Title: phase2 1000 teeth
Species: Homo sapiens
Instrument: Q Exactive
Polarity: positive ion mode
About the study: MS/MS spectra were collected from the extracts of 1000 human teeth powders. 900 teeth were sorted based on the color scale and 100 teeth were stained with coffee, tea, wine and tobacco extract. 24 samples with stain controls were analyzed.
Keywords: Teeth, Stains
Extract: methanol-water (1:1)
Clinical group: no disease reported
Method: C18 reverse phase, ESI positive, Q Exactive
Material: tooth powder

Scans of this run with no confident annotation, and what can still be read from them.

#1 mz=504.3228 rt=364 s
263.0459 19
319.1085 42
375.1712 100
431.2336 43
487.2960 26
[M+NH4]+ of C29H43O4P; best candidate, uncertain: CC(C)(C)c1cc2c(c(C(C)(C)C)c1)OP(=O)(O)Oc1c(cc(C(C)(C)C)cc1C(C)(C)C)C2. Estimated probability 0.63.
Peaks: 263.0459 C13H12O4P+; 319.1085 C17H20O4P+; 375.1712 C21H28O4P+; 431.2336 C25H36O4P+ loss of C4H11N; 487.2960 C29H44O4P+ loss of NH3
Possible structures for C29H43O4P [M+NH4]+ (probability): CC(C)(C)c1cc2c(c(C(C)(C)C)c1)OP(=O)(O)Oc1c(cc(C(C)(C)C)cc1C(C)(C)C)C2: 0.63; something else: 0.37

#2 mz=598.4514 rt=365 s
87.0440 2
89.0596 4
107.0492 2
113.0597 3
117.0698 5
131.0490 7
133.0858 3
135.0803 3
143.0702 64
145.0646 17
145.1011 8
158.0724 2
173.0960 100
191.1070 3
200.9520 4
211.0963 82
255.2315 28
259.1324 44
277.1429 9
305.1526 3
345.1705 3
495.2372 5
[M+NH4]+ of C30H60O10; a weak lead is CCCCCCCCCCCCCC(=O)OCCOCCOCCOCCOCCOCCOCCOCCO or something close to it. Class: Fatty Acyls. This scan alone may not settle the call. Estimated probability 0.69.
Peaks: 117.0698 C9H9+; 131.0490 C9H7O+; 143.0702 C7H11O3+; 145.0646 C10H9O+; 145.1011 C11H13+; 173.0960 C12H13O+; 211.0963 C11H15O4+; 255.2315 C16H31O2+; 259.1324 C16H19O3+; 277.1429 C16H21O4+
Possible structures for C30H60O10 [M+NH4]+ (probability): CCCCCCCCCCCCCC(=O)OCCOCCOCCOCCOCCOCCOCCOCCO: 0.69; something else: 0.31

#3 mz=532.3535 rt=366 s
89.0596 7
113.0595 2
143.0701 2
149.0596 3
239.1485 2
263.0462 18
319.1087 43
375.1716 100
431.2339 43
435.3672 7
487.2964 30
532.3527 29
Best ion formula, uncertain: C24H54NO9S+. This scan alone may not settle the call.

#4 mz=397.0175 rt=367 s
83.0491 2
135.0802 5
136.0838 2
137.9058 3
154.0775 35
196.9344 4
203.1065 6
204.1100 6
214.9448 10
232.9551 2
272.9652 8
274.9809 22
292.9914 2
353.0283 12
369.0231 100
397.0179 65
Precursor loses CO to 369.0231, CO2 to 353.0283. Ranked ion formulas (unconfirmed): C16H15BrFN2O4+, score 0.09. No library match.

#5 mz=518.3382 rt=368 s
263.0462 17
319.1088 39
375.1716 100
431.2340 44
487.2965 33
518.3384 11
Precursor loses CH5N to 487.2965. Ranked ion formulas (unconfirmed): C30H49NO4P+, score 0.37. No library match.

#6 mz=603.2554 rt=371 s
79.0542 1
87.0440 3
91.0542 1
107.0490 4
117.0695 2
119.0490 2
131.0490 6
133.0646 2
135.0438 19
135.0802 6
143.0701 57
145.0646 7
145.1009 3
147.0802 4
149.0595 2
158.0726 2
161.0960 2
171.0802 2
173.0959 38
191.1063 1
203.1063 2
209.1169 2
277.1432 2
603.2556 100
[M+Na]+ of C33H40O9; best candidate, uncertain: C=C(C)C(=O)OCC(O)COc1ccc(C(C)(C)c2ccc(OCC(COC(=O)C(=C)C)OC(=O)C(=C)C)cc2)cc1. Estimated probability 0.52.
Peaks: 87.0440 C4H7O2+; 107.0490 C7H7O+; 131.0490 C9H7O+; 135.0438 C8H7O2+; 135.0802 C9H11O+; 143.0701 C7H11O3+; 145.0646 C10H9O+; 145.1009 C11H13+; 147.0802 C10H11O+; 149.0595 C9H9O2+; 173.0959 C12H13O+; 209.1169 C12H17O3+; 603.2556 precursor
Possible structures for C33H40O9 [M+Na]+ (probability): C=C(C)C(=O)OCC(O)COc1ccc(C(C)(C)c2ccc(OCC(COC(=O)C(=C)C)OC(=O)C(=C)C)cc2)cc1: 0.52; something else: 0.48

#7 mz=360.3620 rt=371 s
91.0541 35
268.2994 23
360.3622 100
[M]+ of C25H46N: Cetalkonium, CCCCCCCCCCCCCCCC[N+](C)(C)Cc1ccccc1, or an isomer much like it. Class: Benzene and substituted derivatives. Estimated probability 0.97.
Peaks: 91.0541 C7H7+; 268.2994 C18H38N+ loss of C7H8; 360.3622 precursor
Possible structures for C25H46N [M]+ (probability): Cetalkonium, CCCCCCCCCCCCCCCC[N+](C)(C)Cc1ccccc1: 0.97; something else: 0.03

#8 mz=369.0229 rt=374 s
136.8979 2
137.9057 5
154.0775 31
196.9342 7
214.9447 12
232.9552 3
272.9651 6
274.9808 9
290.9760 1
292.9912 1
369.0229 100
Reads as inorganic or metal-containing ion. Estimated probability 0.80.

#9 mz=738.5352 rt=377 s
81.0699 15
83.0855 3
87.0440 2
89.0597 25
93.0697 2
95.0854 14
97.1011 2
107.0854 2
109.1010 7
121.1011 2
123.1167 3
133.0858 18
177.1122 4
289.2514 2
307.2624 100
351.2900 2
[M+NH4]+ of C38H72O12; a weak lead is CCCCCC=CCC=CCCCCCCCC(=O)OCCOCCOCCOCCOCCOCCOCCOCCOCCOCCO or something close to it. Estimated probability 0.66.
Peaks: 81.0699 C6H9+; 89.0597 C4H9O2+; 95.0854 C7H11+; 109.1010 C8H13+; 133.0858 C6H13O3+; 307.2624 C20H35O2+
Possible structures for C38H72O12 [M+NH4]+ (probability): CCCCCC=CCC=CCCCCCCCC(=O)OCCOCCOCCOCCOCCOCCOCCOCCOCCOCCO: 0.66; something else: 0.34

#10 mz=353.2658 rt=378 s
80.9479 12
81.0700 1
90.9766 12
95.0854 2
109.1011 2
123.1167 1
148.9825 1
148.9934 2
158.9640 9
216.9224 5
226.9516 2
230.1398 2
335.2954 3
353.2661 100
Composition C19H38NaO4+; not identified further. This scan alone may not settle the call.

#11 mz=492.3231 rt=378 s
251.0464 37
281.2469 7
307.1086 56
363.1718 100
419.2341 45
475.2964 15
[M+NH4]+ of C28H43O4P; best candidate, uncertain: bis(2,4-ditert-butylphenyl) hydrogen phosphate, CC(C)(C)c1ccc(OP(=O)(O)Oc2ccc(C(C)(C)C)cc2C(C)(C)C)c(C(C)(C)C)c1. Estimated probability 0.64.
Peaks: 251.0464 C12H12O4P+; 307.1086 C16H20O4P+; 363.1718 C20H28O4P+; 419.2341 C24H36O4P+ loss of C4H11N; 475.2964 C28H44O4P+ loss of NH3
Possible structures for C28H43O4P [M+NH4]+ (probability): bis(2,4-ditert-butylphenyl) hydrogen phosphate, CC(C)(C)c1ccc(OP(=O)(O)Oc2ccc(C(C)(C)C)cc2C(C)(C)C)c(C(C)(C)C)c1: 0.64; bis(2,6-ditert-butylphenyl) hydrogen phosphate, CC(C)(C)c1cccc(C(C)(C)C)c1OP(=O)(O)Oc1c(C(C)(C)C)cccc1C(C)(C)C: 0.04; bis(3,5-ditert-butylphenyl) hydrogen phosphate, CC(C)(C)c1cc(OP(=O)(O)Oc2cc(C(C)(C)C)cc(C(C)(C)C)c2)cc(C(C)(C)C)c1: 0.03; something else: 0.29

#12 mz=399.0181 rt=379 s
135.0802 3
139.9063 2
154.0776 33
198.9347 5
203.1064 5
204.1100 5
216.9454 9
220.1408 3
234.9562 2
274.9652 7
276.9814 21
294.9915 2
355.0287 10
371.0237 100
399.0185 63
Precursor loses CO to 371.0237, CO2 to 355.0287. Ranked ion formulas (unconfirmed): C15H16BrN2O6+, score 0.09. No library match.

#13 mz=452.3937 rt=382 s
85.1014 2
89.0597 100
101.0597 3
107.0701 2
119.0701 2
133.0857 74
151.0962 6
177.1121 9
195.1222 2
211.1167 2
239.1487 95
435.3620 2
[M+NH4]+ of C24H50O6; probably CCCCCCCCCCCCCCOCCOCCOCCOCCOCCO or a near isomer. Estimated probability 0.75.
Peaks: 151.0962 C6H15O4+; 239.1487 C10H23O6+
Possible structures for C24H50O6 [M+NH4]+ (probability): CCCCCCCCCCCCCCOCCOCCOCCOCCOCCO: 0.75; something else: 0.25

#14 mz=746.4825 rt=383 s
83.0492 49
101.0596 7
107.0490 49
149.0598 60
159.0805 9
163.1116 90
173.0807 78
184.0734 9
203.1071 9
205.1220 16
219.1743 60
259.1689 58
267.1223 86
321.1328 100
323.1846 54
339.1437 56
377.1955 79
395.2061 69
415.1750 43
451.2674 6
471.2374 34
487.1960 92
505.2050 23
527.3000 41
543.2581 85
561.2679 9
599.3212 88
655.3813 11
Likely formula C42H64O10 ([M+NH4]+, ion C42H68NO10+). Estimated probability 0.88.
Peaks: 83.0492 C5H7O+; 101.0596 C5H9O2+; 107.0490 C7H7O+; 149.0598 C9H9O2+; 159.0805 C11H11O+; 163.1116 C11H15O+; 173.0807 C8H13O4+; 203.1071 C13H15O2+; 205.1220 C13H17O2+; 219.1743 C15H23O+; 259.1689 C17H23O2+; 267.1223 C14H19O5+; 321.1328 C17H21O6+; 323.1846 C18H27O5+; 339.1437 C17H23O7+; 377.1955 C21H29O6+; 395.2061 C21H31O7+; 415.1750 C23H27O7+; 451.2674 C25H39O7+; 471.2374 C27H35O7+; 505.2050 C26H33O10+; 527.3000 C31H43O7+; 561.2679 C30H41O10+
Possible structures for C42H64O10 [M+NH4]+ (probability): CC(C)(C)c1cc(CCC(=O)OCC(CO)(COC(=O)CCO)COC(=O)CCc2cc(C(C)(C)C)c(O)c(C(C)(C)C)c2)cc(C(C)(C)C)c1O (in silico): 0.06; CC(C)(C)c1cc(CCC(=O)OCC(CO)(COCCC(=O)O)COC(=O)CCc2cc(C(C)(C)C)c(O)c(C(C)(C)C)c2)cc(C(C)(C)C)c1O (in silico): 0.06; something else: 0.88

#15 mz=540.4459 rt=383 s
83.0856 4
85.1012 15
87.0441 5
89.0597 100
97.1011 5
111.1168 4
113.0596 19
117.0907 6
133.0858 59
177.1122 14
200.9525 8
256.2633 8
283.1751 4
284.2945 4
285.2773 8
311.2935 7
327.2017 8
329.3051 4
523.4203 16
[M+NH4]+ of C28H58O8; a weak lead is CCCCCCCCCCCCCCOCCOCCOCCOCCOCCOCCOCCO or something close to it. Estimated probability 0.51.
Peaks: 85.1012 C6H13+; 87.0441 C4H7O2+; 97.1011 C7H13+; 113.0596 C6H9O2+; 117.0907 C6H13O2+; 256.2633 C16H34NO+; 285.2773 C18H37O2+; 327.2017 C14H31O8+; 523.4203 C28H59O8+ loss of NH3
Possible structures for C28H58O8 [M+NH4]+ (probability): CCCCCCCCCCCCCCOCCOCCOCCOCCOCCOCCOCCO: 0.51; something else: 0.49

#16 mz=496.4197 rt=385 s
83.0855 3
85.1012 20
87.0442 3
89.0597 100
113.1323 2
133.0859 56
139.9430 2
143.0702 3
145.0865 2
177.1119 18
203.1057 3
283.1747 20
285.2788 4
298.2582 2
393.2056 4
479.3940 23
[M+NH4]+ of C26H54O7; a weak lead is 3,6,9,12,15,18-Hexaoxadotriacontan-1-ol, CCCCCCCCCCCCCCOCCOCCOCCOCCOCCOCCO or something close to it. Estimated probability 0.56.
Peaks: 85.1012 C6H13+; 283.1747 C12H27O7+; 479.3940 C26H55O7+ loss of NH3
Possible structures for C26H54O7 [M+NH4]+ (probability): 3,6,9,12,15,18-Hexaoxadotriacontan-1-ol, CCCCCCCCCCCCCCOCCOCCOCCOCCOCCOCCO: 0.56; something else: 0.44

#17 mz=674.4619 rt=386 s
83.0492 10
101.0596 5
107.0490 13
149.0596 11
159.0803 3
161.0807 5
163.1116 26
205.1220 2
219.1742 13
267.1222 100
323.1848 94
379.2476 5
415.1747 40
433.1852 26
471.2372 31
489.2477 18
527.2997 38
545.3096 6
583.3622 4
Likely CC(C)(C)c1cc(CCC(=O)OCC(CO)(CO)COC(=O)CCc2cc(C(C)(C)C)c(O)c(C(C)(C)C)c2)cc(C(C)(C)C)c1O (C39H60O8, [M+NH4]+). Estimated probability 0.77.
Peaks: 83.0492 C5H7O+; 101.0596 C5H9O2+; 107.0490 C7H7O+ hydroxybenzyl; 149.0596 C9H9O2+; 161.0807 C7H13O4+; 163.1116 C11H15O+; 219.1742 C15H23O+ from *Cc1cc(C(C)(C)C)c(O)c(C(C)(C)C)c1; 267.1222 C14H19O5+; 323.1848 C18H27O5+; 379.2476 C22H35O5+; 433.1852 C23H29O8+; 489.2477 C27H37O8+; 545.3096 C31H45O8+
Possible structures for C39H60O8 [M+NH4]+ (probability): CC(C)(C)c1cc(CCC(=O)OCC(CO)(CO)COC(=O)CCc2cc(C(C)(C)C)c(O)c(C(C)(C)C)c2)cc(C(C)(C)C)c1O: 0.77; something else: 0.23

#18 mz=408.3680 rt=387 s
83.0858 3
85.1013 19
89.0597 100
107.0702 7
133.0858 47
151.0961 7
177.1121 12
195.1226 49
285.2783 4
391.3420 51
[M+NH4]+ of C22H46O5; a weak lead is 2-[2-[2-(2-tetradecoxyethoxy)ethoxy]ethoxy]ethanol, CCCCCCCCCCCCCCOCCOCCOCCOCCO or something close to it. Estimated probability 0.69.
Peaks: 85.1013 C6H13+; 107.0702 C4H11O3+; 151.0961 C6H15O4+; 195.1226 C8H19O5+; 391.3420 C22H47O5+ loss of NH3
Possible structures for C22H46O5 [M+NH4]+ (probability): 2-[2-[2-(2-tetradecoxyethoxy)ethoxy]ethoxy]ethanol, CCCCCCCCCCCCCCOCCOCCOCCOCCO: 0.69; something else: 0.31

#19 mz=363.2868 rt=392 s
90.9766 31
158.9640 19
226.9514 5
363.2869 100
Composition C21H40NaO3+; not identified further. This ion alone may not settle the call.
